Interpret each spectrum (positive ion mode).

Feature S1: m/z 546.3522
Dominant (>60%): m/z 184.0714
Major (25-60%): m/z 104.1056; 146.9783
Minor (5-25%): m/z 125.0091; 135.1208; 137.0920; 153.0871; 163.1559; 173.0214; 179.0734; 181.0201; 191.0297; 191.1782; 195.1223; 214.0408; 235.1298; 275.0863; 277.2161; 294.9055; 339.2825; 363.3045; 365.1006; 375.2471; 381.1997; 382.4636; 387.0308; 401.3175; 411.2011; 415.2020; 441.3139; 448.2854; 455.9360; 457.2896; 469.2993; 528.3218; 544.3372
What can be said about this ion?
Best ion formula, uncertain: C28H53NO7P+. This scan alone may not settle the call. Observed at 6.3 min.

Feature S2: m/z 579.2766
Dominant (>60%): m/z 353.2639
Minor (5-25%): m/z 104.1059; 104.9619; 132.1326; 149.0233 [C8H5O3+]; 150.0247; 184.1071; 212.9838; 230.9940; 249.0029; 263.1642; 266.2823; 281.0132; 285.2997; 337.6538; 338.1545; 339.1657; 341.0471; 354.2664; 357.1765 [C16H31NaO5P+]; 379.2751; 385.6736; 389.2875 [C21H41O6+]; 395.2705; 405.2584; 451.2154; 482.3612; 579.2828
Trace (<5%): m/z 115.0375; 133.0928; 139.0423; 355.2711; 422.7831; 450.8427; 453.2758; 577.3951
Identity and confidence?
Best ion formula, uncertain: C28H45NaO9P+. This ion alone may not settle the call. Observed at 6.3 min.

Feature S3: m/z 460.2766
Dominant (>60%): m/z 417.2372 [C19H39NaO6P+ (C2H5N lost)]
Major (25-60%): m/z 176.9918 [C3H7NaO5P+]; 418.2417
Minor (5-25%): m/z 120.9676 [C2H2O4P+]; 145.9957; 195.0014; 266.2842 [C18H36N+]; 308.9481; 337.2721 [C19H38NaO3+]; 399.2278 [C19H37NaO5P+ (C2H7NO lost)]
Trace (<5%): m/z 158.9791; 177.9962; 192.9581; 210.9658; 234.9060; 252.9111; 267.2870; 268.2909; 284.2896; 285.2962; 290.9361; 338.2760; 400.2267; 415.1871; 417.3033; 419.2419; 451.2150; 452.2151; 460.2762 [precursor]
What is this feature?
Ion C21H44NNaO6P+, likely [M+Na]+ of C21H44NO6P; structure open. This scan alone may not settle the call. Observed at 6.4 min.

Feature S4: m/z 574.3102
Dominant (>60%): m/z 184.0732 [C5H15NO4P+]; 389.3045 [C25H41O3+]
Minor (5-25%): m/z 93.0676; 95.0841 [C7H11+]; 104.1094; 105.0712 [C8H9+]; 119.0837 [C9H11+]; 121.0668; 127.0020 [C5H3O4+]; 145.0981; 149.1388; 151.1476 [C11H19+]; 158.9636; 167.9985; 173.0164; 175.0748 [C11H11O2+]; 185.0761; 203.1808 [C15H23+]; 230.9861; 243.9481; 244.1346 [C15H18NO2+]; 263.1999 [C17H27O2+]; 275.0537; 283.1192 [C14H19O6+]; 306.1246; 356.1294 [C16H23NO6P+]; 368.9251; 371.2246; 390.3115 [C21H45NO3P+]; 394.6720; 398.4011; 445.2549; 453.3397; 470.6805; 501.1483; 572.3604
Best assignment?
A weak lead: LPS 22:4, C28H48NO9P, [M+H]+. Observed at 6.4 min.

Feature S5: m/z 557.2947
Dominant (>60%): m/z 313.2732 [C19H37O3+]
Major (25-60%): m/z 239.2351 [C16H31O+]
Minor (5-25%): m/z 95.0826; 99.0769; 109.1009 [C8H13+]; 110.1082; 123.1160 [C9H15+]; 125.1339 [C9H17+]; 135.0540; 139.1481 [C10H19+]; 140.9710; 143.0866 [C11H11+]; 146.1235; 152.0327; 157.0674 [C8H13OS+]; 166.1747; 173.1526 [C10H21O2+]; 215.1052 [C14H15O2+]; 221.2269 [C16H29+]; 227.0078; 240.2438; 245.1930 [C14H29OS+]; 246.0601; 247.0601; 257.2492 [C16H33O2+]; 289.1595; 301.1725; 314.2772; 315.2781; 331.2848 [C19H39O4+]; 359.1252; 387.2964 [C22H43O3S+]; 390.3113; 402.7267; 508.2346; 516.1344
What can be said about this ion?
A weak lead: SQMG 16:0, C25H48O11S, [M+H]+. Observed at 6.4 min.

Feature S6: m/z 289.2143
Dominant (>60%): m/z 105.0698 [C8H9+]; 119.0852 [C9H11+]
Major (25-60%): m/z 91.0536 [C7H7+]; 117.0685 [C9H9+]; 131.0847 [C10H11+]; 133.1011 [C10H13+]; 145.1010 [C11H13+]; 147.1196; 160.1215; 183.1145
Minor (5-25%): m/z 93.0657; 99.0848; 103.0581; 103.0743 [C5H11O2+]; 106.9634; 115.0547 [C9H7+]; 129.0657; 130.0773; 132.0915; 134.1050; 141.0694 [C11H9+]; 143.0856 [C11H11+]; 144.0902; 149.1023; 152.9814; 157.1022 [C12H13+]; 165.9105; 173.1290; 180.9587; 185.1351; 188.1554; 201.1254 [C14H17O+ (C5H12O lost)]; 212.9071; 215.1752; 230.8983; 233.0747
Which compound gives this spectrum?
Best ion formula, uncertain: C19H29O2+. Observed at 6.7 min.

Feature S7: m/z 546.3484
Dominant (>60%): m/z 104.1061 [C5H14NO+]; 487.2802 [C23H45NaO7P+ (C3H9N lost)]
Major (25-60%): m/z 488.2862
Minor (5-25%): m/z 101.0716; 146.9811 [C2H5NaO4P+]; 147.9792 [C3H3NO4P+]; 176.9915 [C3H7NaO5P+]; 184.0745; 203.0997; 207.0471; 225.1612; 229.1053; 246.7314; 270.3161 [C18H40N+]; 274.9181; 307.2639; 341.3073; 342.3039; 360.9297; 373.0683; 374.2378; 376.8526; 381.3124; 385.2046; 439.4263; 443.2482 [C21H41NaO6P+]; 444.2636; 453.1823; 461.2549; 462.2654; 481.8590; 487.3747; 489.3005 [C23H47NaO7P+ (C3H7N lost)]; 490.8802; 495.2487; 506.3558
What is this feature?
A weak lead: LPC 18:0, C26H54NO7P, [M+Na]+. Observed at 6.8 min.

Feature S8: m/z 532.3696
Dominant (>60%): m/z 473.3014 [C23H47NaO6P+ (C3H9N lost)]
Major (25-60%): m/z 104.1081 [C5H14NO+]
Minor (5-25%): m/z 146.9845 [C4H4O4P+]; 180.9612; 212.9940; 216.9888; 223.0966; 230.8981; 236.9937; 237.0870; 302.7977; 315.1879; 324.3981; 398.2141; 407.7018; 425.9152; 446.2737; 450.7835; 463.3002; 473.3679 [C25H55NaO4P+ (CHNO2 lost)]; 474.3029; 475.2971; 511.2445; 532.3698 [precursor]
Trace (<5%): m/z 123.0345; 165.9898; 205.0247; 215.1371; 218.9821; 250.9634; 294.3215; 333.2357; 355.2246 [C16H36O6P+]; 448.2013; 454.2762; 493.2976
Annotation?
Best ion formula, uncertain: C26H56NNaO6P+. Likely class: Glycerophospholipids. Observed at 6.9 min.

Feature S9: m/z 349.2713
Dominant (>60%): m/z 179.1426 [C12H19O+]
Major (25-60%): m/z 123.0812 [C8H11O+]; 293.2119 [C18H29O3+ (C4H8 lost)]
Minor (5-25%): m/z 109.0650 [C7H9O+]; 109.1025 [C8H13+]; 124.0848; 180.1437; 349.2731 [precursor]
Trace (<5%): m/z 111.0801; 121.1000 [C9H13+]; 122.1062; 123.1131; 134.1065; 135.1162; 137.0930; 140.0816; 147.1146; 148.1222; 149.1283; 160.1174; 162.1383; 165.1270; 181.1475; 189.1704; 193.1610; 221.0682; 221.1570; 234.1545; 251.1654 [C15H23O3+ (C7H14 lost)]; 275.2040; 279.8803; 294.2126; 303.2691; 304.2715; 307.2185; 332.2594
What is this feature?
Best ion formula, uncertain: C22H37O3+. Observed at 7.0 min.
Structure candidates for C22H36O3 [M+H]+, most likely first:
  12,15-Epoxy-13,14-dimethyleicosa-10,12,14-trienoic acid, CCCCCc1oc(C=CCCCCCCCCC(=O)O)c(C)c1C (0.19)
  CCCC=Cc1oc(CCCCCCCCCCC(=O)O)c(C)c1C (0.13)
  not listed (0.68)

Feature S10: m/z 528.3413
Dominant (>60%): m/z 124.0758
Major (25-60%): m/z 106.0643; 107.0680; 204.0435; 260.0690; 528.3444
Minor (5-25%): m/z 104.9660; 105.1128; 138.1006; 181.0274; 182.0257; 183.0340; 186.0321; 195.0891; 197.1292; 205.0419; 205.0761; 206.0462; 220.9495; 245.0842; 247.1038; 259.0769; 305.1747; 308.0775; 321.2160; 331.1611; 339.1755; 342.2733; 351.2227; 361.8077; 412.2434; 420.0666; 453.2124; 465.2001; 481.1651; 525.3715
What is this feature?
Best ion formula, uncertain: C28H51NO6P+. Observed at 7.1 min.

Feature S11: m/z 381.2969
Dominant (>60%): m/z 179.1434 [C12H19O+]
Major (25-60%): m/z 109.1001 [C8H13+]; 123.0823; 191.1417 [C13H19O+]; 303.2697 [C21H35O+ (C2H6O3 lost)]; 321.2771 [C21H37O2+ (C2H4O2 lost)]
Minor (5-25%): m/z 95.0869 [C7H11+]; 99.0827; 107.0857 [C8H11+]; 109.0678; 111.0481; 122.1002; 131.0864 [C10H11+]; 133.1012 [C10H13+]; 135.0792 [C9H11O+]; 137.0940; 147.1143; 149.0919; 149.1345; 151.1119 [C10H15O+]; 151.1535; 153.1292 [C10H17O+]; 163.1507; 165.1268 [C11H17O+]; 193.1577 [C13H21O+]; 205.1549; 205.1985; 225.1493 [C13H21O3+]; 233.1926 [C16H25O+]; 251.2016 [C16H27O2+]; 293.2138 [C18H29O3+ (C5H12O lost)]; 293.2813 [C20H37O+ (C3H4O3 lost)]; 294.2907; 322.2831; 331.2632 [C22H35O2+ (CH6O2 lost)]; 349.2747 [C22H37O3+ (CH4O lost)]
What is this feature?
Best ion formula, uncertain: C23H41O4+. Observed at 7.3 min.
Structure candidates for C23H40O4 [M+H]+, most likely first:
  Persin, CCCCCC=CCC=CCCCCCCCC(=O)CC(O)COC(C)=O (0.08)
  [(5E,12Z)-2-hydroxy-4-oxohenicosa-5,12-dienyl] acetate, CCCCCCCCC=CCCCCCC=CC(=O)CC(O)COC(C)=O (0.04)
  not listed (0.88)

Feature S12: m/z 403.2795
Dominant (>60%): m/z 385.2727 [C23H38NaO3+ (H2O lost)]
Major (25-60%): m/z 363.2885; 386.2689; 387.2769
Minor (5-25%): m/z 91.0550 [C7H7+]; 107.0766; 111.0817 [C7H11O+]; 121.0624 [C6H10NaO+]; 152.1554; 163.1128 [C11H15O+]; 173.1289; 179.1416; 186.1352; 188.1566; 192.1145; 206.1662; 223.1383; 233.1900; 237.1085 [C11H18NaO4+]; 271.1235; 273.1425; 274.1499; 283.2764; 299.0761; 331.2697; 344.1535; 349.2779; 360.3064; 364.2838; 365.2796; 369.2040; 371.2590 [C22H36NaO3+ (CH4O lost)]; 388.2696; 388.7086
Trace (<5%): m/z 343.1869; 388.7400
Best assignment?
Best ion formula, uncertain: C23H40NaO4+. This scan alone may not settle the call. Observed at 8.0 min.

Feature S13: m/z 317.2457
Dominant (>60%): m/z 105.0698 [C8H9+]; 119.0853 [C9H11+]; 133.0972
Major (25-60%): m/z 91.0546 [C7H7+]; 93.0699 [C7H9+]; 95.0866 [C7H11+]; 106.0728; 115.0536 [C9H7+]; 117.0687 [C9H9+]; 135.1163 [C10H15+]; 143.0851 [C11H11+]; 145.1014 [C11H13+]; 149.0950 [C10H13O+]; 155.0858 [C12H11+]; 160.0896; 161.1320 [C12H17+]; 162.1357; 173.0975 [C12H13O+]; 173.1305 [C13H17+]; 175.1477 [C13H19+]; 182.1304; 183.1120; 203.1699
Minor (5-25%): m/z 109.0999 [C8H13+]; 129.0740; 147.1137; 149.1333 [C11H17+]; 157.0995 [C12H13+]; 174.1359; 177.1347; 201.1655 [C15H21+]; 207.0701; 211.1485; 230.1669; 250.1381; 267.2103 [C20H27+ (CH6O2 lost)]
What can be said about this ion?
A weak lead: FA 20:5 methyl ester, C21H32O2, [M+H]+. Observed at 8.4 min.

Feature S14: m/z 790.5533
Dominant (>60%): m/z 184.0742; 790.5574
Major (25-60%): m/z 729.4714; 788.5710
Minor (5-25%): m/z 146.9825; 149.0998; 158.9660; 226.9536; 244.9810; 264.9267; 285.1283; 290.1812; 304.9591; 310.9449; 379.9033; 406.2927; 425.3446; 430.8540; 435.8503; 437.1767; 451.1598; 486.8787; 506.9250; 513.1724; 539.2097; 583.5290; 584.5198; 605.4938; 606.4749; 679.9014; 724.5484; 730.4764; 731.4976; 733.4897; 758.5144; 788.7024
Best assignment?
Best ion formula, uncertain: C42H81NO10P+. This scan alone may not settle the call. Observed at 8.6 min.

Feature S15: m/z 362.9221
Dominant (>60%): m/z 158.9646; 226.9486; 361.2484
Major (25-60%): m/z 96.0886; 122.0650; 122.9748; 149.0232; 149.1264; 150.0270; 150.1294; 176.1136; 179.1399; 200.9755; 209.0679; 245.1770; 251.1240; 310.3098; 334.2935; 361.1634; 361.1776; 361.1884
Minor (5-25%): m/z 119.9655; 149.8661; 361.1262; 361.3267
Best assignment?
Reads as inorganic or metal-containing ion. This scan alone may not settle the call. Observed at 8.8 min.

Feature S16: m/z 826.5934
Dominant (>60%): m/z 184.0742
Minor (5-25%): m/z 108.8570; 181.1728; 185.0746; 227.1725; 267.2347 [C17H31O2+]; 294.9398; 352.9215; 353.9167; 364.1811; 369.8504; 381.3008 [C23H41O4+]; 385.2395; 387.1876; 415.8796; 438.8842; 447.8896; 462.8377; 469.2908 [C22H46O8P+]; 492.8513; 514.8823; 556.7488; 613.9125; 623.1432; 626.8149; 743.8582; 745.5037; 766.4769; 775.4674; 790.5644; 808.5837 [C46H83NO8P+ (H2O lost)]; 809.2057; 821.8223; 823.5603; 824.5789; 826.6028 [precursor]
What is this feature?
Ion C46H85NO9P+, likely [M+H]+ of C46H84NO9P; structure open. Likely class: Glycerophospholipids. Observed at 8.8 min.

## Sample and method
Organism: Acropora yongei
Acquired on: maXis
Material: coral tissue extract
Method: C18 UPLC, positive ESI, maXis Q-TOF
Extract: 70% methanol
Project: Coral response to environmental and endogenous stimuli
